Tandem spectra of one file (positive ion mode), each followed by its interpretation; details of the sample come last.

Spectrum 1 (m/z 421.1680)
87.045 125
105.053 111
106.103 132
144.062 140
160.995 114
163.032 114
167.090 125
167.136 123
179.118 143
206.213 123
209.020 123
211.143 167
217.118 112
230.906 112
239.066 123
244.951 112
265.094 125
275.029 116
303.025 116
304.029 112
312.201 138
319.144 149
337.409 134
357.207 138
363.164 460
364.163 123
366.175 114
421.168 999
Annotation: Small ions: 105.053 C4H9O3+, 87.045 C4H7O2+. No formula scored well. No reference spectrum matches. Retention time: 3.0 min.

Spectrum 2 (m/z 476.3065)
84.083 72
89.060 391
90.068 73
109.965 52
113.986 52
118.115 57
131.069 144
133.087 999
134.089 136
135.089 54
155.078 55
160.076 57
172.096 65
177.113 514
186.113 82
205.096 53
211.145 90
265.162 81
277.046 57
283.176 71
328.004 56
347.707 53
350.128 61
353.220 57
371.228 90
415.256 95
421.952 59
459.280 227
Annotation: Likely decaethylene glycol, OCCOCCOCCOCCOCCOCCOCCOCCOCCOCCO (C20H42O11, [M+NH4]+). Class: Organooxygen compounds. (p = 0.83). Retention time: 3.2 min.
Ranked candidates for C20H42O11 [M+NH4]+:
decaethylene glycol, OCCOCCOCCOCCOCCOCCOCCOCCOCCOCCO (83%)
not listed (17%)
Assigned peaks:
459.280 C20H43O11+ loss of NH3
415.256 C18H39O10+ from *OCCOCCOCCOCCOCCOCCOCCOCCOCCO
371.228 C16H35O9+ from *OCCOCCOCCOCCOCCOCCOCCOCCO
283.176 C12H27O7+ from *OCCOCCOCCOCCOCCOCCO
186.113 C9H16NO3+
177.113 C8H17O4+ from *CCOCCOCCOCCO
172.096 C8H14NO3+
160.076 C10H10NO+
133.087 C6H13O3+ from *CCOCCOCCO
131.069 C6H11O3+
89.060 C4H9O2+ from *CCOCCO

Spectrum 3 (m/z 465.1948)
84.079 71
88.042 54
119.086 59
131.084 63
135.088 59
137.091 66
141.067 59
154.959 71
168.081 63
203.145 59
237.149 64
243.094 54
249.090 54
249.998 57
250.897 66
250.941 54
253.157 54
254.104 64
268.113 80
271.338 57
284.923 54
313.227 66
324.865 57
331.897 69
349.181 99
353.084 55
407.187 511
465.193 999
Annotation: Small ions: 84.079 C5H10N+. No formula scored well. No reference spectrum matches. Retention time: 3.2 min.

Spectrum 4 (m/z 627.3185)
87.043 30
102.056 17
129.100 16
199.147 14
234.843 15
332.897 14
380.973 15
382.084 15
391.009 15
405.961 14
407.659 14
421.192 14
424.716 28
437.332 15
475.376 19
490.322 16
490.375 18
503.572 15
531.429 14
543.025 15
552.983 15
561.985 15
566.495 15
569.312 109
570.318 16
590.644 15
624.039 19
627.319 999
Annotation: Small ions: 102.056 C4H8NO2+, 87.043 C4H7O2+. No formula scored well. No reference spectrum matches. Retention time: 3.5 min.

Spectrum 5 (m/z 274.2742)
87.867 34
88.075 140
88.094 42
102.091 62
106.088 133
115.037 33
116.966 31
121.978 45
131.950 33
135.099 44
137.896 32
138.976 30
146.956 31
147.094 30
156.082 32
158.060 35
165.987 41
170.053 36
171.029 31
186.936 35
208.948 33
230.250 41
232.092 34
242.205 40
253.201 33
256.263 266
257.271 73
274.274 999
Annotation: Ion formula probably C16H36NO2+. Retention time: 5.3 min.

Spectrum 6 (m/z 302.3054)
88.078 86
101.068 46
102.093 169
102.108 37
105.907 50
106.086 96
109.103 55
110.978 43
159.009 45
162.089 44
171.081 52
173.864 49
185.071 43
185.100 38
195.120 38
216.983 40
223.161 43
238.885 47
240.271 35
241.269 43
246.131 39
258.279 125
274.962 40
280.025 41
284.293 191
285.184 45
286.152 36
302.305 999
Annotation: Composition C18H40NO2+; not identified further. Retention time: 5.9 min.

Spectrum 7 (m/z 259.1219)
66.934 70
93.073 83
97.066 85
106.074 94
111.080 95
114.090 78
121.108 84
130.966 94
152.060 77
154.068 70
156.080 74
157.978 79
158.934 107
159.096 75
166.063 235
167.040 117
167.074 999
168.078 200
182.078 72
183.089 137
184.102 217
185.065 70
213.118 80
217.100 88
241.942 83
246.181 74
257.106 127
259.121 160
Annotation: Candidate ion formulas, none certain: C10H19N4O2S+ (score 0.88, explains 80%). If right, neutral C10H18N4O2S, [M+H]+. If C10H19N4O2S+: main product ions: 217.100 C9H17N2O2S+, 213.118 C9H17N4S+, 159.096 C7H15N2S+, 154.068 C8H12NS+, 111.080 C7H11O+, 97.066 C6H9O+. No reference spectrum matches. Retention time: 6.4 min.

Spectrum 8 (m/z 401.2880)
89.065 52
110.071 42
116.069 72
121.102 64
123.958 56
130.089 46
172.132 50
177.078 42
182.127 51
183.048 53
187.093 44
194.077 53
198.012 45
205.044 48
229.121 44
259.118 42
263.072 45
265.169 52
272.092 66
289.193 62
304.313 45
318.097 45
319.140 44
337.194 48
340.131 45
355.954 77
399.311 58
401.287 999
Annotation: Ion formula probably C22H41O6+. This scan alone may not settle the call. Retention time: 6.5 min.

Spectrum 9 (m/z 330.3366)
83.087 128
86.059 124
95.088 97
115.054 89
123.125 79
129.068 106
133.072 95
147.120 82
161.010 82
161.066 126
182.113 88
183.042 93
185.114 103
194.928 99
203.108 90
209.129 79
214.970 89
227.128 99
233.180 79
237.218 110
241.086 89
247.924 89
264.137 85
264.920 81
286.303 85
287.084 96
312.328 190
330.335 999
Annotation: Ion formula probably C20H44NO2+. Retention time: 6.5 min.

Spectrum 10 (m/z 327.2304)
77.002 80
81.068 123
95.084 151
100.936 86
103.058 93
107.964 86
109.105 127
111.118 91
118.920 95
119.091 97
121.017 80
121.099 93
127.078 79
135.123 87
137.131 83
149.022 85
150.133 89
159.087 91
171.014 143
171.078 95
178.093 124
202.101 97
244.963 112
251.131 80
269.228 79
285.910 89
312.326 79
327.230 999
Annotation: Ion formula probably C20H32NaO2+. This ion alone may not settle the call. Retention time: 7.3 min.

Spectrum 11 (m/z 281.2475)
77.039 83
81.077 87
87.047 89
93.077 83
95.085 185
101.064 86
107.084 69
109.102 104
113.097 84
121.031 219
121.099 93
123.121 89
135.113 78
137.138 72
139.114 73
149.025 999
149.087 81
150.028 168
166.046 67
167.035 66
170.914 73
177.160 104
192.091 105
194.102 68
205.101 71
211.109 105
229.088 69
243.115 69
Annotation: Ion formula probably C18H33O2+. This scan alone may not settle the call. Much of the strong signal is not assigned to this ion. Retention time: 7.5 min.

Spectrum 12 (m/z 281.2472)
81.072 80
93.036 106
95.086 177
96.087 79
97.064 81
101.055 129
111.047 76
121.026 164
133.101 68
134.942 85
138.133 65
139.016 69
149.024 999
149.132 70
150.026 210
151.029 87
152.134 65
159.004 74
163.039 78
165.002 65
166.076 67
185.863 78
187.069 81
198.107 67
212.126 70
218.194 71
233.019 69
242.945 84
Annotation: Ion formula probably C18H33O2+. This scan alone may not settle the call. Much of the strong signal is not assigned to this ion. Retention time: 7.7 min.

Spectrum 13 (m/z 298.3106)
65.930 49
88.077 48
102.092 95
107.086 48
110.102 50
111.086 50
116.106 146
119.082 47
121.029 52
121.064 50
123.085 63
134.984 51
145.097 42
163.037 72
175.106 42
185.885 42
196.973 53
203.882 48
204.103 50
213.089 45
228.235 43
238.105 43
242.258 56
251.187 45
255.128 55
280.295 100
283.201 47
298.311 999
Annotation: Ion formula probably C19H40NO+. Retention time: 9.1 min.

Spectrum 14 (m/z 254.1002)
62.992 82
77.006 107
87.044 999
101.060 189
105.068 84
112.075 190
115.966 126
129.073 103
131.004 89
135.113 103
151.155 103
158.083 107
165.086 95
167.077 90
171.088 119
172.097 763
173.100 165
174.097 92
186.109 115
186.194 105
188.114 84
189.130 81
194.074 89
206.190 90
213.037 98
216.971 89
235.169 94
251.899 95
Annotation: Ion formula probably C10H17NNaO5+. (p = 0.58). Retention time: 9.5 min.
Ranked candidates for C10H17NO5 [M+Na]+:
2-[acetyl(2-acetyloxyethyl)amino]ethyl acetate, CC(=O)OCCN(CCOC(C)=O)C(C)=O (38%)
not listed (62%)
Assigned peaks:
172.097 C8H14NO3+ loss of C2H3NaO2
158.083 C7H12NO3+ loss of C3H5NaO2
101.060 C5H9O2+
87.044 C4H7O2+

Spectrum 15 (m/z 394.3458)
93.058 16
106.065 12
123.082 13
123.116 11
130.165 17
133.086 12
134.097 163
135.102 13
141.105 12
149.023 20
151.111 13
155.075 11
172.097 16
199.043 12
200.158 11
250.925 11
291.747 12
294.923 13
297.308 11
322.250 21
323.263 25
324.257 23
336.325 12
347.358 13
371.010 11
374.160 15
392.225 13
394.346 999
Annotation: Tentatively DODPA, CC(C)(C)CC(C)(C)c1ccc(Nc2ccc(C(C)(C)CC(C)(C)C)cc2)cc1 (C28H43N, [M+H]+). Class: Benzene and substituted derivatives. (p = 0.57). Retention time: 9.7 min.
Ranked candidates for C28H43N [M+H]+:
DODPA, CC(C)(C)CC(C)(C)c1ccc(Nc2ccc(C(C)(C)CC(C)(C)C)cc2)cc1 (57%)
CCC(C)CC(C)(C)c1ccc(Nc2ccc(C(C)(C)CC(C)(C)C)cc2)cc1 (5%)
not listed (38%)
Assigned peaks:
394.346 C28H44N+ (precursor)
322.250 C23H32N+ loss of C5H12
134.097 C9H12N+
123.116 C9H15+
106.065 C7H8N+

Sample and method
MS platform: maXis
Run type: blank
Dataset: Cave Bacteria Metabolic Profiling
Tags: Cave Bacteria
